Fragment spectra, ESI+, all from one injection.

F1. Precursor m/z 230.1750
83.087; I=9
84.961; I=8
93.071; I=6 = C7H9+ (loss of C5H15NO3)
107.087; I=4 = C8H11+ (loss of C4H13NO3)
109.103; I=4
149.133; I=27 = C11H17+ (loss of CH7NO3)
166.161; I=22
167.145; I=11
177.130; I=3
184.171; I=4
192.914; I=6
195.140; I=5
212.165; I=100 = C12H22NO2+ (loss of H2O)
213.171; I=14
Best ion formula, uncertain: C12H24NO3+. The call may need more than this one scan. (p = 0.81). Observed at 221 s.

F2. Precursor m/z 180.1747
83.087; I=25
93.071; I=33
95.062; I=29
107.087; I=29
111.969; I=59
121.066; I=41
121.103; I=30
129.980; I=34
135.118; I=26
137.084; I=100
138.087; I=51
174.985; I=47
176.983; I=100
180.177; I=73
Losses from the precursor: C2H7N to 135.118, C3H9N to 121.103. No formula scored well. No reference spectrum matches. Observed at 245 s.

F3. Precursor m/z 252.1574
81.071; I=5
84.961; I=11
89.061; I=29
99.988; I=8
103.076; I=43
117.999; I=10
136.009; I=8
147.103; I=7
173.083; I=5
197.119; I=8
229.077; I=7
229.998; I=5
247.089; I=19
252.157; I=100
Composition C12H23NNaO3+; not identified further. This ion alone may not settle the call. Observed at 221 s.

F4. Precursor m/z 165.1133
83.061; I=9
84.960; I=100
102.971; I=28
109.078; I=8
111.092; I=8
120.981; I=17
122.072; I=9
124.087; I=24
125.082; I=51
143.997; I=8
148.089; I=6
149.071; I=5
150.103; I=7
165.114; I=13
Best ion formula, uncertain: C8H13N4+. Some main peaks are unassigned, so the spectrum may be mixed. Observed at 289 s.

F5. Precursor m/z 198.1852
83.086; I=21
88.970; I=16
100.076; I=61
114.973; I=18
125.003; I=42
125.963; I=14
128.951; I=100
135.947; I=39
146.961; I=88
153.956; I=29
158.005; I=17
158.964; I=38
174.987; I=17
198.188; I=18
Best ion formula, uncertain: C12H24NO+. This ion alone may not settle the call. Some main peaks are unassigned, so the spectrum may be mixed. Observed at 244 s.

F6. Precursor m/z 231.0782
84.961; I=29
85.030; I=4
91.055; I=3
95.050; I=5 = C6H7O+ (loss of C6H9KO)
147.046; I=3
171.067; I=6
174.130; I=5
175.015; I=100 = C8H8KO2+ (loss of C4H8)
176.940; I=3
192.912; I=9
204.936; I=3
208.956; I=5
210.923; I=9
222.947; I=6
Best ion formula, uncertain: C12H16KO2+. This ion alone may not settle the call. (p = 0.69). Observed at 256 s.

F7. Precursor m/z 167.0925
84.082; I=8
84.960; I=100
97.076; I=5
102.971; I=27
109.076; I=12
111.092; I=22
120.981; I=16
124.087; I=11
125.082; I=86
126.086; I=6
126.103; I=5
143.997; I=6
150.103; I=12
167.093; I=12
Ion C7H11N4O+, likely [M+H]+ of C7H10N4O; structure open. Some main peaks are unassigned, so the spectrum may be mixed. Observed at 283 s.

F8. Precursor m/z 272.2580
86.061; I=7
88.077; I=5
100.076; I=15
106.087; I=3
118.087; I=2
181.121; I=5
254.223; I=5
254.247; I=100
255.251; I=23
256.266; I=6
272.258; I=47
Composition C16H34NO2+; not identified further. A better scan would help confirm this. Observed at 295 s.

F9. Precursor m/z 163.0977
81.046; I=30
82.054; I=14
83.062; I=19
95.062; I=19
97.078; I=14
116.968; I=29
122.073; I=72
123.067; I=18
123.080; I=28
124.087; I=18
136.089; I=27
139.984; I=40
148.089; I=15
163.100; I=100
Small ions: 124.087 C6H10N3+, 123.067 C5H7N4+. No formula scored well. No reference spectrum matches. Observed at 301 s.

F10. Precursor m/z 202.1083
79.030; I=2
93.046; I=5
114.056; I=2
120.056; I=12 = C6H6N3+ (loss of C4H6N2)
134.073; I=2
139.984; I=2
161.082; I=100 = C8H9N4+ (loss of C2H3N)
162.086; I=11
179.093; I=32
202.109; I=21 = C10H12N5+ precursor
Composition C10H12N5+; not identified further. A better scan would help confirm this. (p = 0.97). Observed at 273 s.

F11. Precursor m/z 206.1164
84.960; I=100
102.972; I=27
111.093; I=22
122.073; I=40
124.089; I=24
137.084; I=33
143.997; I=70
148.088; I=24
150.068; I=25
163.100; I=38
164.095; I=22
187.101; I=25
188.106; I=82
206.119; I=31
No formula scored well. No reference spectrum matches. Observed at 286 s.

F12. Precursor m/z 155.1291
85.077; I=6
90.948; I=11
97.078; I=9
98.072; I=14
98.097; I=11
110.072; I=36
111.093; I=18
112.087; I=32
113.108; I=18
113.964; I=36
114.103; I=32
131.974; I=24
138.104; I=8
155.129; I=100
Composition C7H15N4+; not identified further. A better scan would help confirm this. Observed at 325 s.

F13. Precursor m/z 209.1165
84.960; I=17
89.061; I=13
103.076; I=17 = C5H11O2+ (loss of C7H6O)
107.051; I=11
135.081; I=100 = C9H11O+ (loss of C3H6O2)
136.086; I=10
149.060; I=18 = C9H9O2+ (loss of C3H8O)
151.041; I=10
180.064; I=5
186.968; I=8
192.105; I=14
200.921; I=5
203.941; I=18
209.117; I=26 = C12H17O3+ precursor
Composition C12H17O3+; not identified further. A better scan would help confirm this. (p = 0.97). Observed at 223 s.

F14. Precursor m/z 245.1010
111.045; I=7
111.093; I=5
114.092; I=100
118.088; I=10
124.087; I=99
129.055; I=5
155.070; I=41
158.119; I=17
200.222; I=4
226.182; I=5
Small ions: 124.087 C6H10N3+, 114.092 C6H12NO+, 111.045 C6H7O2+. No formula scored well. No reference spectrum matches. Observed at 279 s.

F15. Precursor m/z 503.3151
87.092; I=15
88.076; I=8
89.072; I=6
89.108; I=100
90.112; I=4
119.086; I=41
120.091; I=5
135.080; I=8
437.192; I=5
Small ions: 119.086 C9H11+, 89.108 C4H13N2+, 88.076 C4H10NO+, 87.092 C4H11N2+. Tentative formulas, best first: C25H47N2O6S+ (score 0.21, explains 70%). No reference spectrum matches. Observed at 321 s.

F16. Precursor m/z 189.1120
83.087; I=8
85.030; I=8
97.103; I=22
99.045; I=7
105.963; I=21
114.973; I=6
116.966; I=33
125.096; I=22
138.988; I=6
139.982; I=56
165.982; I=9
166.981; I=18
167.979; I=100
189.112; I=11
Best ion formula, uncertain: C9H17O4+. Some main peaks are unassigned, so the spectrum may be mixed. Observed at 181 s.

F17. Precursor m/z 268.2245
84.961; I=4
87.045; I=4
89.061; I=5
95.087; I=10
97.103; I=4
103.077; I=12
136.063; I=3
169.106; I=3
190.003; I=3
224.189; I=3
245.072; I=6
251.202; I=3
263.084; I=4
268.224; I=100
Composition C14H31NNaO2+; not identified further. This ion alone may not settle the call. Observed at 239 s.

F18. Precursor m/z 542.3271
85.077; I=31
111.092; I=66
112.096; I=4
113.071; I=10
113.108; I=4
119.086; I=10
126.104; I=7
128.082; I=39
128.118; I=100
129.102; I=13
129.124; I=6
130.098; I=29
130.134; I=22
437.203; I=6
Small ions: 130.134 C6H16N3+, 130.098 C5H12N3O+, 128.118 C6H14N3+, 128.082 C5H10N3O+, 119.086 C9H11+, 113.071 C5H9N2O+, 111.092 C6H11N2+, 85.077 C4H9N2+. No formula scored well. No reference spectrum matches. Observed at 323 s.

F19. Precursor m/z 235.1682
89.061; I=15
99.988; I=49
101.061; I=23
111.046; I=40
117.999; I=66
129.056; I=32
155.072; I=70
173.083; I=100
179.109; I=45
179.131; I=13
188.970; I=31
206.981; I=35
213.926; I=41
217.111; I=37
Small ions: 101.061 C5H9O2+. No formula scored well. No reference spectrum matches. Observed at 297 s.

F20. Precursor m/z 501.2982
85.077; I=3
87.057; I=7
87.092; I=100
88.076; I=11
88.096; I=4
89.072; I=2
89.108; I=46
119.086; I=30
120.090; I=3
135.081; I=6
Small ions: 119.086 C9H11+, 89.108 C4H13N2+, 88.076 C4H10NO+, 87.092 C4H11N2+. Tentative formulas, best first: C25H45N2O6S+ (score 0.45, explains 77%). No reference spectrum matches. Observed at 324 s.

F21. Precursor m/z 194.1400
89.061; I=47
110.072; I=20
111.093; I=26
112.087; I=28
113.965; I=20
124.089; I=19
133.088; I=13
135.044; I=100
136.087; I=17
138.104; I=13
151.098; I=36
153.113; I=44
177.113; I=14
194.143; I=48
Composition C9H16N5+; not identified further. This ion alone may not settle the call. Observed at 297 s.

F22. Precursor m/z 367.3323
79.031; I=4
89.061; I=4
183.186; I=70 = C11H23N2+ (loss of C11H20O2)
184.173; I=5
184.191; I=4
333.018; I=4
345.058; I=8
349.321; I=49
350.331; I=17
351.338; I=5
367.332; I=100 = C22H43N2O2+ precursor
Tentatively 1,13-diazacyclotetracosane-2,14-dione, O=C1CCCCCCCCCCNC(=O)CCCCCCCCCCN1 (C22H42N2O2, [M+H]+). (p = 0.55). Observed at 315 s.
Ranked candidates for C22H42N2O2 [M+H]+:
- 1,13-diazacyclotetracosane-2,14-dione, O=C1CCCCCCCCCCNC(=O)CCCCCCCCCCN1, p=0.55
- other, p=0.45

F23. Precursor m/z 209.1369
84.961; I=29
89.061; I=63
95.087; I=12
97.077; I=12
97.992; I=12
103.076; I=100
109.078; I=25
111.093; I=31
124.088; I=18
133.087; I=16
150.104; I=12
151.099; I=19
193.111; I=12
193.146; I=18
Ion C9H21O5+, likely [M+H]+ of C9H20O5; structure open. Some main peaks are unassigned, so the spectrum may be mixed. Observed at 285 s.

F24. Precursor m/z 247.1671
84.961; I=2
124.087; I=100 = C6H10N3+ (loss of C6H9N3)
125.092; I=6
148.088; I=3
Composition C12H19N6+; not identified further. A better scan would help confirm this. (p = 0.93). Observed at 248 s.

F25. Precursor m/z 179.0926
95.061; I=23 = C5H7N2+ (loss of C3H4N2O)
96.057; I=4
97.077; I=5 = C5H9N2+ (loss of C3H2N2O)
110.072; I=6 = C5H8N3+ (loss of C3H3NO)
119.049; I=8
120.056; I=5 = C6H6N3+ (loss of C2H5NO)
121.065; I=4
136.089; I=5
137.082; I=100 = C6H9N4+ (loss of C2H2O)
138.086; I=7
138.104; I=5
139.099; I=6
153.116; I=4
179.093; I=16 = C8H11N4O+ precursor
Ion C8H11N4O+, likely [M+H]+ of C8H10N4O; structure open. (p = 0.82). Observed at 322 s.

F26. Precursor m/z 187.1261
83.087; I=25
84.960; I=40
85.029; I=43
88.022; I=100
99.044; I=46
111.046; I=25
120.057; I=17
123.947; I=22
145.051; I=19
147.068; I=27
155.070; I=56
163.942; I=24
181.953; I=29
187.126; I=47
Best ion formula, uncertain: C9H19N2S+. The call may need more than this one scan. Some main peaks are unassigned, so the spectrum may be mixed. Observed at 319 s.

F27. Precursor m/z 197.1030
100.077; I=13
111.093; I=17
112.088; I=22 = C5H10N3+ (loss of C3H3NO2)
113.083; I=57 = C4H9N4+ (loss of C4H4O2)
114.104; I=12 = C5H12N3+ (loss of C3HNO2)
137.082; I=81 = C6H9N4+ (loss of C2H4O2)
138.103; I=25 = C7H12N3+ (loss of CHNO2)
153.115; I=30
155.093; I=57 = C6H11N4O+ (loss of C2H2O)
155.131; I=13
179.093; I=100 = C8H11N4O+ (loss of H2O)
180.099; I=17
181.147; I=12
197.104; I=22 = C8H13N4O2+ precursor
Ion C8H13N4O2+, likely [M+H]+ of C8H12N4O2; structure open. A better scan would help confirm this. (p = 0.89). Observed at 298 s.

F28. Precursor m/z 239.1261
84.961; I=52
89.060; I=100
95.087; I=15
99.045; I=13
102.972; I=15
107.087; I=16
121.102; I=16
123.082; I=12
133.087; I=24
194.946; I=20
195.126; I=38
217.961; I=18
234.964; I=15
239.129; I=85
Best ion formula, uncertain: C11H20NaO4+. This ion alone may not settle the call. Observed at 233 s.

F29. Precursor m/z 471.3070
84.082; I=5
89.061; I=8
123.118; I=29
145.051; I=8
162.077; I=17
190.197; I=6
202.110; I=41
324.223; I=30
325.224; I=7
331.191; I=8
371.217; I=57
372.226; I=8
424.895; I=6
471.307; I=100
Best ion formula, uncertain: C24H43N2O7+. A better scan would help confirm this. Observed at 240 s.

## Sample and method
Organism: Homo sapiens
Mass spectrometer: Q Exactive
Preparation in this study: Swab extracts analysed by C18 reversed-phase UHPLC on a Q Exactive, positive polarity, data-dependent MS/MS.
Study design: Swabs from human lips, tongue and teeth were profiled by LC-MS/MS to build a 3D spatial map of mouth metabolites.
Material: mouth swab
Method: C18 RP-UHPLC, Q Exactive, positive mode
Study: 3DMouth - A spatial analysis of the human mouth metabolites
